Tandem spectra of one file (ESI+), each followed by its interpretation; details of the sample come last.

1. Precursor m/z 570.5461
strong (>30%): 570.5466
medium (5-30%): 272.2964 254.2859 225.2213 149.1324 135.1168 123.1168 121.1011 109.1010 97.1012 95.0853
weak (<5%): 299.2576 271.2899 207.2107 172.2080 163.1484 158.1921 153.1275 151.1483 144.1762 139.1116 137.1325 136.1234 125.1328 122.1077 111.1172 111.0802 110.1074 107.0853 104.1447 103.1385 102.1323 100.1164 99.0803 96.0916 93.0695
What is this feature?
Best ion formula, uncertain: C35H72NO4+. A better scan would help confirm this. Eluted at 22.7 min.

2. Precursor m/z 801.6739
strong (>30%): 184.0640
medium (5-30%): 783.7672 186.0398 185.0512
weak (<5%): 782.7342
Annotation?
A weak lead: SM 41:2;O2, C46H91N2O6P, [M+H]+. The selected precursor is its M+2 isotope peak. Eluted at 22.7 min.

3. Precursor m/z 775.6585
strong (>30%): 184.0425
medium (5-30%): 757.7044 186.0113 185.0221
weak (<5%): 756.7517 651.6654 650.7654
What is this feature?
Best ion formula, uncertain: C44H90N2O6P+. The selected precursor is its M+2 isotope peak. Eluted at 22.7 min.

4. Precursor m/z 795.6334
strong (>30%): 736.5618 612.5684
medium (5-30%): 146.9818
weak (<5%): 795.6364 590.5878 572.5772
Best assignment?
Fragments: 736.5618 C41H80NNaO6P+, 146.9818 C2H5NaO4P+. Ion C44H89N2NaO6P+, likely [M+Na]+ of C44H89N2O6P; structure open. Likely class: Sphingolipids. Eluted at 22.8 min.

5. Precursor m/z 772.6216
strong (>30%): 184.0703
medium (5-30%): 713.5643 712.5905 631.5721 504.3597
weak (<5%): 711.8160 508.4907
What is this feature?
Best ion formula, uncertain: C44H87NO7P+. Eluted at 22.8 min.

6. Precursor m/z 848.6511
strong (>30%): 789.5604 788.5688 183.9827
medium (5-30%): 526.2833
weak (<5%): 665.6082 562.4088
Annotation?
Composition C50H91NO7P+; not identified further. A better scan would help confirm this. Eluted at 22.8 min.

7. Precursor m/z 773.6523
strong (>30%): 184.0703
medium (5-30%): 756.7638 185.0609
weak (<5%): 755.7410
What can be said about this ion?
Composition C44H90N2O6P+; not identified further. Eluted at 22.9 min.

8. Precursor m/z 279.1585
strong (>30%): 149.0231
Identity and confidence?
Ion C16H23O4+, likely [M+H]+ of C16H22O4; structure open. Eluted at 22.9 min.
Ranked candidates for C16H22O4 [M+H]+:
  Dibutyl phthalate, CCCCOC(=O)c1ccccc1C(=O)OCCCC, p=27%
  Diisobutyl phthalate, CC(C)COC(=O)c1ccccc1C(=O)OCC(C)C, p=6%
  Octyl hydrogen phthalate, CCCCCCCCOC(=O)c1ccccc1C(=O)O, p=5%
  none of these, p=62%

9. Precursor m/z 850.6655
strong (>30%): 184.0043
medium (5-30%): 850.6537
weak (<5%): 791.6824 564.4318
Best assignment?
Best ion formula, uncertain: C50H93NO7P+. A better scan would help confirm this. Eluted at 23.0 min.

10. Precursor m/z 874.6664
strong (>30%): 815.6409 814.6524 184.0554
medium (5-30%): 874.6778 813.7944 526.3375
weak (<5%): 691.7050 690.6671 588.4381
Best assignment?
Best ion formula, uncertain: C52H93NO7P+. A better scan would help confirm this. Much of the strong signal is not assigned to this ion. Eluted at 23.0 min.

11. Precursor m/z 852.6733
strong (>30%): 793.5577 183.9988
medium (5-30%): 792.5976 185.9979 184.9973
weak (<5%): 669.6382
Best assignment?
Best ion formula, uncertain: C50H93NO7P+. The selected precursor is its M+2 isotope peak. Eluted at 23.0 min.

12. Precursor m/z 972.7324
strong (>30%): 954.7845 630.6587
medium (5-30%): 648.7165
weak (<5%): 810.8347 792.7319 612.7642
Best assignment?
Best ion formula, uncertain: C54H102NO13+. A better scan would help confirm this. Much of the strong signal is not assigned to this ion. Eluted at 23.1 min.

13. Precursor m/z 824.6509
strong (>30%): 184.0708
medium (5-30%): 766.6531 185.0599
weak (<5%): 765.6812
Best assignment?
Best ion formula, uncertain: C48H91NO7P+. Eluted at 23.1 min.

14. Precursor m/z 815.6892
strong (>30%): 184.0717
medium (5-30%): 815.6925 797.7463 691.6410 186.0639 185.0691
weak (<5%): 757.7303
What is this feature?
Best ion formula, uncertain: C47H94N2O6P+. The selected precursor is its M+2 isotope peak. Eluted at 23.1 min.

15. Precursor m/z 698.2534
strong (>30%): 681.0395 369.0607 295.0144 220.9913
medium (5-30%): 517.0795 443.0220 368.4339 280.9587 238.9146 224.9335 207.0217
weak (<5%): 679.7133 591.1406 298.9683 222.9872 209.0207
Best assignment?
Reads as siloxane background ion. A better scan would help confirm this. Eluted at 23.2 min.

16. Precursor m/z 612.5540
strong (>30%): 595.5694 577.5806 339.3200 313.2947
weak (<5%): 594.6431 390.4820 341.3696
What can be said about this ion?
Composition C37H74NO5+; not identified further. A better scan would help confirm this. Much of the strong signal is not assigned to this ion. Eluted at 23.3 min.

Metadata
Species: Homo sapiens
Instrument: LTQ Velos ETD
Material: blood plasma
Clinical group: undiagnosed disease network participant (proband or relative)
Method: LC-MS/MS lipidomics positive mode
Data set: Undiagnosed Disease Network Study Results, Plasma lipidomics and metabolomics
